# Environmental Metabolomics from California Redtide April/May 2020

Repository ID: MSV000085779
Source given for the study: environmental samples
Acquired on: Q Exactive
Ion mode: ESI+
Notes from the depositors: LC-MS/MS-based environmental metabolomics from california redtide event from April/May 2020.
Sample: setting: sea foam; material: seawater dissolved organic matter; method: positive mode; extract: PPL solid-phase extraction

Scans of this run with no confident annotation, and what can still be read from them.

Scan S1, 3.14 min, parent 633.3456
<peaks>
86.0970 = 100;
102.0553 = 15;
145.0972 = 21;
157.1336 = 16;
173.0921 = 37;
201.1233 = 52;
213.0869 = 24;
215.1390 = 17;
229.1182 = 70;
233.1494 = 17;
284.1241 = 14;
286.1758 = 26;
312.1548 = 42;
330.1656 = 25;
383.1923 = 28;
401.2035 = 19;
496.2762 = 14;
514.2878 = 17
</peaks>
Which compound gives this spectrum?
Fragments with one fitting formula: 173.0921 C7H13N2O3+, 157.1336 C8H17N2O+, 86.0970 C5H12N+. Often a marker: 86.0970 (leucine or isoleucine immonium); isomers are possible. No confident formula. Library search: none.

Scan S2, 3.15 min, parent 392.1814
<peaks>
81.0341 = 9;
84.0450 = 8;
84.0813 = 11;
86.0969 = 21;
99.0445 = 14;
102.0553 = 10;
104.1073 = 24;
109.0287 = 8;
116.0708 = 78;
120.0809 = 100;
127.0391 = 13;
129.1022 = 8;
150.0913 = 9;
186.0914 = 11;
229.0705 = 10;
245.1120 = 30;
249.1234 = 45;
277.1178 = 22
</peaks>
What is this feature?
Ranked ion formulas (unconfirmed): C19H26N3O6+ (score 0.79, explains 94%). The first would be C19H25N3O6 as [M+H]+. Assuming C19H26N3O6+: peaks explained: 120.0809 C8H10N+, 116.0708 C5H10NO2+. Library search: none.

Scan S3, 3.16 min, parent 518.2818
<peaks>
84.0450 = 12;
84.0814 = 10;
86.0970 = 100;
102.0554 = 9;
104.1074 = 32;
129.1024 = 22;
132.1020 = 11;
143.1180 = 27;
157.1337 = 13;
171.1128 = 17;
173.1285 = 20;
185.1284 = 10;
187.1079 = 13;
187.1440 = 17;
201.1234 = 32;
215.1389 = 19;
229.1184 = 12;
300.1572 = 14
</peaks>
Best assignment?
C22H40N5O9+; most likely C22H39N5O9 as [M+H]+. No structure assigned. A better scan would help confirm this. Confidence 0.91.

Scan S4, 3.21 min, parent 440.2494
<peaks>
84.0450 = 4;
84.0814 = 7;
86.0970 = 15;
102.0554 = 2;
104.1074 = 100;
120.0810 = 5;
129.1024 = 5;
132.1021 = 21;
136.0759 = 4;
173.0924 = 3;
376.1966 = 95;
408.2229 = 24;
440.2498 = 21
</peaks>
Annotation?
Losses from the precursor: CH4O to 408.2229. Ion formula probably C20H34N5O6+. The call may need more than this one scan. Confidence 0.59.

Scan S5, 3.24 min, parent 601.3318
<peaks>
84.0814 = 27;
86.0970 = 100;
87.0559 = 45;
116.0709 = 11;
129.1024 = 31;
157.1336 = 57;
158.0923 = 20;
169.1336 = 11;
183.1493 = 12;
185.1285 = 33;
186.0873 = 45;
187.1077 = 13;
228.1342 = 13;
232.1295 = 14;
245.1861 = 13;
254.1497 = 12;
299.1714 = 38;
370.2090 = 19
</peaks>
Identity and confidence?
Fragments with one fitting formula: 157.1336 C8H17N2O+, 87.0559 C3H7N2O+, 86.0970 C5H12N+. Often a marker: 86.0970 (leucine or isoleucine immonium); isomers are possible. Ranked ion formulas (unconfirmed): C28H46N6NaO7+ (score 0.13, explains 100%). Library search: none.

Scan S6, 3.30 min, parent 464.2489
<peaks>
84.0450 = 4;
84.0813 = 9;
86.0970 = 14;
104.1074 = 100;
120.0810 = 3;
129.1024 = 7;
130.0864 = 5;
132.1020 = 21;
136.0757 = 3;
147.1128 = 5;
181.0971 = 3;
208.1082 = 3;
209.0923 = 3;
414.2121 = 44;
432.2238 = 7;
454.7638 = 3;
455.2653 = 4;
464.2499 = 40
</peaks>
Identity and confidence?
Fragments with one fitting formula: 132.1020 C6H14NO2+, 104.1074 C5H14NO+, 86.0970 C5H12N+. Often a marker: 104.1074 (choline); isomers are possible. No confident formula. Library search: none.

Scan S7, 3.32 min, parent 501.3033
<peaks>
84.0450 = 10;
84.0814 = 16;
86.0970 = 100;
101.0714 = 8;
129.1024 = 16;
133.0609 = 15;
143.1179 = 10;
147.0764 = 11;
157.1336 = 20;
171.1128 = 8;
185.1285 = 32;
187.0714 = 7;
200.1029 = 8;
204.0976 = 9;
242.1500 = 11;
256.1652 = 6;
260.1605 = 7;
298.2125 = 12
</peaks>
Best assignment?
Ion formula probably C22H41N6O7+. This ion alone may not settle the call. Confidence 0.88.

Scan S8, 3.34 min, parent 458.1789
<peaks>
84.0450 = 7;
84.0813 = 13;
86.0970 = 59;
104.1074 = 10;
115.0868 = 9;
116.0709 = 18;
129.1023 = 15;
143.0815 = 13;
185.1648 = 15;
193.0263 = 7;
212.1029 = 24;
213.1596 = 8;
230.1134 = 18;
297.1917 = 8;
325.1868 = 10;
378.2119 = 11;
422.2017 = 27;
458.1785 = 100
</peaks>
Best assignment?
Fragments with one fitting formula: 129.1023 C6H13N2O+, 116.0709 C5H10NO2+, 86.0970 C5H12N+. Often a marker: 86.0970 (leucine or isoleucine immonium); isomers are possible. No confident formula. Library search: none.

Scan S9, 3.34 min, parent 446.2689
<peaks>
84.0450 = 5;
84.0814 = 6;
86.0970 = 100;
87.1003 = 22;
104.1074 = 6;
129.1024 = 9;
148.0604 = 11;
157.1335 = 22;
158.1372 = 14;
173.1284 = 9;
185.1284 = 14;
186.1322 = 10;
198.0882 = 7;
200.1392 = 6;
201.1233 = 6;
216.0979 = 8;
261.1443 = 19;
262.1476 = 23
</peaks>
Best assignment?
C20H37N4O7+; most likely C20H36N4O7 as [M+H]+. No structure assigned. The selected precursor is its M+1 isotope peak. Confidence 0.93.

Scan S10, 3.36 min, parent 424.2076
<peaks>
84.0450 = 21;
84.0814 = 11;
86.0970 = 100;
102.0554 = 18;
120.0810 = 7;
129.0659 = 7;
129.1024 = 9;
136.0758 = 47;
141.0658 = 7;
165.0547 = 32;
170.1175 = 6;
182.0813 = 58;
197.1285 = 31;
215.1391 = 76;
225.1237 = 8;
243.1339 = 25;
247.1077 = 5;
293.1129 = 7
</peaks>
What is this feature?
Fragments: 215.1391 C10H19N2O3+, 197.1285 C10H17N2O2+, 182.0813 C9H12NO3+, 165.0547 C9H9O3+, 136.0758 C8H10NO+, 86.0970 C5H12N+. [M+H]+ of C20H29N3O7; a weak lead is Ile-Glu-Tyr, CCC(C)C(N)C(=O)NC(CCC(=O)O)C(=O)NC(Cc1ccc(O)cc1)C(=O)O or something close to it. Likely class: Polypeptides. Confidence 0.52.
Ranked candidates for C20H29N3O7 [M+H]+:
- Ile-Glu-Tyr, CCC(C)C(N)C(=O)NC(CCC(=O)O)C(=O)NC(Cc1ccc(O)cc1)C(=O)O (18%)
- Leu-Glu-Tyr, CC(C)CC(N)C(=O)NC(CCC(=O)O)C(=O)NC(Cc1ccc(O)cc1)C(=O)O (6%)
- none of these (76%)

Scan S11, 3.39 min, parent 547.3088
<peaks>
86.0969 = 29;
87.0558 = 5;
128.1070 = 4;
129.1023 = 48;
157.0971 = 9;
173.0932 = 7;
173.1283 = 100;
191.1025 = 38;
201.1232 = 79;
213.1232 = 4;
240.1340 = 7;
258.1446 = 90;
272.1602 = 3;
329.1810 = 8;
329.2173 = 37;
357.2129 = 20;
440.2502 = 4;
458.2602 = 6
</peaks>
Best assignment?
Fragments with one fitting formula: 173.1283 C8H17N2O2+, 129.1023 C6H13N2O+, 86.0969 C5H12N+. Often a marker: 86.0969 (leucine or isoleucine immonium); isomers are possible. Ranked ion formulas (unconfirmed): C23H43N6O9+ (score 0.09, explains 90%). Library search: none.

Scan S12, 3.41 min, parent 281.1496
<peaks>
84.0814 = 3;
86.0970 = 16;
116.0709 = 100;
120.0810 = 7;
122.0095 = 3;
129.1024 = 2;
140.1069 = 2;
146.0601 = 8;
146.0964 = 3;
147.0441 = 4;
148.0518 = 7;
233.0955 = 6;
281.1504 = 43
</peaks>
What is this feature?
C14H21N2O4+; most likely C14H20N2O4 as [M+H]+. No structure assigned. Likely class: Carboxylic acids and derivatives. A better scan would help confirm this. Confidence 0.86.
Ranked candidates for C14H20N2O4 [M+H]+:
- COC(=O)C(Cc1ccccc1)NC(=O)C(N)C(C)O (in silico) (17%)
- none of these (83%)

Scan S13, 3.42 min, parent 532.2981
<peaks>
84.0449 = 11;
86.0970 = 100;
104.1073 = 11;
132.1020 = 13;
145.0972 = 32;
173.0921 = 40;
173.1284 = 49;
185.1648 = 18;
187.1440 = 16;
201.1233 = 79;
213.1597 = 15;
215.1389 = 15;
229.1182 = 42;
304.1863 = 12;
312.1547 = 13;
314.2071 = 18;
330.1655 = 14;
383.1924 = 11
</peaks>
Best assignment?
Ion formula probably C23H42N5O9+. A better scan would help confirm this. Confidence 0.64.

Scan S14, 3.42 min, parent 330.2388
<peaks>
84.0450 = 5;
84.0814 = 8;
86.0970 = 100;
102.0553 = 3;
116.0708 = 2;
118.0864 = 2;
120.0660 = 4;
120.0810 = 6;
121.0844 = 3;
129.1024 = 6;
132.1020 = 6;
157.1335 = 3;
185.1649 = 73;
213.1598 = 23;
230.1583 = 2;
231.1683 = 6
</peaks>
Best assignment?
Assigned ions: 213.1598 C11H21N2O2+, 185.1649 C10H21N2O+, 86.0970 C5H12N+. [M+H]+ of C16H31N3O4; a weak lead is Ile-Val-Val, CCC(C)C(N)C(=O)NC(C(=O)NC(C(=O)O)C(C)C)C(C)C or something close to it. Likely class: Polypeptides. Confidence 0.52.
Ranked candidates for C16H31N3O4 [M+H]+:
- Ile-Val-Val, CCC(C)C(N)C(=O)NC(C(=O)NC(C(=O)O)C(C)C)C(C)C (22%)
- Leu-Val-Val, CC(C)CC(N)C(=O)NC(C(=O)NC(C(=O)O)C(C)C)C(C)C (19%)
- Val-Leu-Val, CC(C)CC(NC(=O)C(N)C(C)C)C(=O)NC(C(=O)O)C(C)C (3%)
- none of these (56%)

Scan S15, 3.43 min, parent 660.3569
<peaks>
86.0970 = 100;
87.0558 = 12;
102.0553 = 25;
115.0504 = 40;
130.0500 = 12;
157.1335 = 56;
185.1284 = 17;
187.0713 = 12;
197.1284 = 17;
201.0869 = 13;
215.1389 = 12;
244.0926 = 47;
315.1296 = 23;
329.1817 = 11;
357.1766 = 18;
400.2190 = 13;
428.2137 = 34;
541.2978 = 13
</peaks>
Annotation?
Ion formula probably C28H50N7O11+. The call may need more than this one scan. Confidence 0.68.

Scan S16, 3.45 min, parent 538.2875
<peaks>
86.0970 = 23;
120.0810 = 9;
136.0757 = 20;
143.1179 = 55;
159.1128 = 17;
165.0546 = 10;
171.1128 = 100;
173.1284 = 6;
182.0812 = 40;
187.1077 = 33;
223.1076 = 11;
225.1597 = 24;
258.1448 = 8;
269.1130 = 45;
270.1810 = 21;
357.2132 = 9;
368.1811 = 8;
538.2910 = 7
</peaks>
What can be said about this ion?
Fragments with one fitting formula: 171.1128 C8H15N2O2+, 143.1179 C7H15N2O+, 86.0970 C5H12N+. Often a marker: 86.0970 (leucine or isoleucine immonium); isomers are possible. Ranked ion formulas (unconfirmed): C25H40N5O8+ (score 0.18, explains 100%). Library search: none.

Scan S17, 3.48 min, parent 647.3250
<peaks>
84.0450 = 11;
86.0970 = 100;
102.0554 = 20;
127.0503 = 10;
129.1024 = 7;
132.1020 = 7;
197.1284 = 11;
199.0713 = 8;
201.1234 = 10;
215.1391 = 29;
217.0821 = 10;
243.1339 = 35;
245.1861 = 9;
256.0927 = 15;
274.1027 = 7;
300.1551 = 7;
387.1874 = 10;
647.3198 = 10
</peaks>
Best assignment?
Fragments with one fitting formula: 102.0554 C4H8NO2+, 86.0970 C5H12N+, 84.0450 C4H6NO+. Often a marker: 86.0970 (leucine or isoleucine immonium); isomers are possible. No confident formula. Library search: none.

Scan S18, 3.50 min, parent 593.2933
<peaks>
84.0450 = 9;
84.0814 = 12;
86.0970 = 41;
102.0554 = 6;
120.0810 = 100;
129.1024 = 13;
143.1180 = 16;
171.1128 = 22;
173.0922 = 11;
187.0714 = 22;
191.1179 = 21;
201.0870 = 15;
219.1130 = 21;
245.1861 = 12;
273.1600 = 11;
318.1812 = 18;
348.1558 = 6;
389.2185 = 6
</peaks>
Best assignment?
Fragments with one fitting formula: 171.1128 C8H15N2O2+, 120.0810 C8H10N+, 86.0970 C5H12N+. Often a marker: 120.0810 (phenylalanine immonium), 86.0970 (leucine or isoleucine immonium); isomers are possible. No confident formula. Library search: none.

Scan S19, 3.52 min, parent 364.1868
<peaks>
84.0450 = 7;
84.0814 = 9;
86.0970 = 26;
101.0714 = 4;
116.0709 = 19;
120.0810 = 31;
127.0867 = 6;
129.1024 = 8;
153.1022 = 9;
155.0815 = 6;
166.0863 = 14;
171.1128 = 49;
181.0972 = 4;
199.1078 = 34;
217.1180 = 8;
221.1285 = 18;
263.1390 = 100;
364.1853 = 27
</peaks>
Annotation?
Fragment formulas: 263.1390 C14H19N2O3+, 199.1078 C9H15N2O3+, 171.1128 C8H15N2O2+. Likely Thr-Pro-Phe, CC(O)C(N)C(=O)N1CCCC1C(=O)NC(Cc1ccccc1)C(=O)O or a close isomer (C18H25N3O5, [M+H]+). Likely class: Polypeptides. Confidence 0.75.
Ranked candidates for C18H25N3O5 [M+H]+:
- Thr-Pro-Phe, CC(O)C(N)C(=O)N1CCCC1C(=O)NC(Cc1ccccc1)C(=O)O (75%)
- none of these (25%)

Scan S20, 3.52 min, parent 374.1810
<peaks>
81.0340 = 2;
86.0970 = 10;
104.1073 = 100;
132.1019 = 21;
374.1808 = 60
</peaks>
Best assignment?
Fragments with one fitting formula: 132.1019 C6H14NO2+, 104.1073 C5H14NO+, 86.0970 C5H12N+. Often a marker: 104.1073 (choline); isomers are possible. Ranked ion formulas (unconfirmed): C17H28NO8+ (score 0.89, explains 90%). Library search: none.

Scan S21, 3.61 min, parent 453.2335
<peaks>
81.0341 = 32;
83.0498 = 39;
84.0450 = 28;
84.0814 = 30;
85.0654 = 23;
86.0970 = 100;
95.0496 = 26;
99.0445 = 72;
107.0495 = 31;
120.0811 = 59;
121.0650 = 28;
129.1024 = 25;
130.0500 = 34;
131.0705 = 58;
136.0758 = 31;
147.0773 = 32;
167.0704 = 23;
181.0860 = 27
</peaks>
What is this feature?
Ion formula probably C19H34N4NaO7+. This ion alone may not settle the call. Confidence 0.61.

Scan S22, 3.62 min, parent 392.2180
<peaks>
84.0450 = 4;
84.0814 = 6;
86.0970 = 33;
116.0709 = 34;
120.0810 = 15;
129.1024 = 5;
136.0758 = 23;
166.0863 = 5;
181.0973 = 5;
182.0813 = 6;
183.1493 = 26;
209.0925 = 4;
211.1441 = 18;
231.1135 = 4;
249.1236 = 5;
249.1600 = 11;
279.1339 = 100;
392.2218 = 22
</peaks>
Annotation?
Assigned ions: 279.1339 C14H19N2O4+, 211.1441 C11H19N2O2+, 183.1493 C10H19N2O+, 136.0758 C8H10NO+, 116.0709 C5H10NO2+, 86.0970 C5H12N+. [M+H]+ of C20H29N3O5; a weak lead is Ile-Pro-Tyr, CCC(C)C(N)C(=O)N1CCCC1C(=O)NC(Cc1ccc(O)cc1)C(=O)O or something close to it. Confidence 0.51.

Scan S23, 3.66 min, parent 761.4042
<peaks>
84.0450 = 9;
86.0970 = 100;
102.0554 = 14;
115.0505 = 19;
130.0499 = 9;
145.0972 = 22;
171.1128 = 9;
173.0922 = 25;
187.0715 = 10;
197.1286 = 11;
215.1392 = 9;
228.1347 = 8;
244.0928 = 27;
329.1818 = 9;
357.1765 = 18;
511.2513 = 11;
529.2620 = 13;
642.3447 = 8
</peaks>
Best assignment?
Fragments with one fitting formula: 173.0922 C7H13N2O3+, 115.0505 C4H7N2O2+, 86.0970 C5H12N+. Often a marker: 86.0970 (leucine or isoleucine immonium); isomers are possible. No confident formula. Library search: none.

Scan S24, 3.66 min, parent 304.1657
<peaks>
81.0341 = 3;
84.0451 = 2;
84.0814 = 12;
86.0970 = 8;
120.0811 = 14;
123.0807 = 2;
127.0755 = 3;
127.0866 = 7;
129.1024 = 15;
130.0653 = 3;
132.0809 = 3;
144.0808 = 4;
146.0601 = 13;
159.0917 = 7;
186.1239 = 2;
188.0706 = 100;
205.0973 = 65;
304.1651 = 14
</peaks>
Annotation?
[M+H]+ of C16H21N3O3; a weak lead is Val-trp, CC(C)C(N)C(=O)NC(Cc1c[nH]c2ccccc12)C(=O)O or something close to it. Likely class: Carboxylic acids and derivatives. Confidence 0.61.
Ranked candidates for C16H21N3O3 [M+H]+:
- Val-trp, CC(C)C(N)C(=O)NC(Cc1c[nH]c2ccccc12)C(=O)O (61%)
- 2-(2-aminopentanoylamino)-3-(1H-indol-3-yl)propanoic acid, CCCC(N)C(=O)NC(Cc1c[nH]c2ccccc12)C(=O)O (5%)
- NCCCCC(=O)NC(Cc1c[nH]c2ccccc12)C(=O)O (in silico) (3%)
- none of these (31%)

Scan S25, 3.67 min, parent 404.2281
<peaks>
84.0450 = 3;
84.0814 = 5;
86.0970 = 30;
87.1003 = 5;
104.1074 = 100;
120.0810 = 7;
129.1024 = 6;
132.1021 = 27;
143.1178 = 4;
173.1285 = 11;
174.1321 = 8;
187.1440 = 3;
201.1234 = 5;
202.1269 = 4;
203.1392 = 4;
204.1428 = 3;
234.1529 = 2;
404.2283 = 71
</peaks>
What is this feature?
Fragments with one fitting formula: 132.1021 C6H14NO2+, 104.1074 C5H14NO+, 86.0970 C5H12N+. Often a marker: 104.1074 (choline), 86.0970 (leucine or isoleucine immonium); isomers are possible. No confident formula. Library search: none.
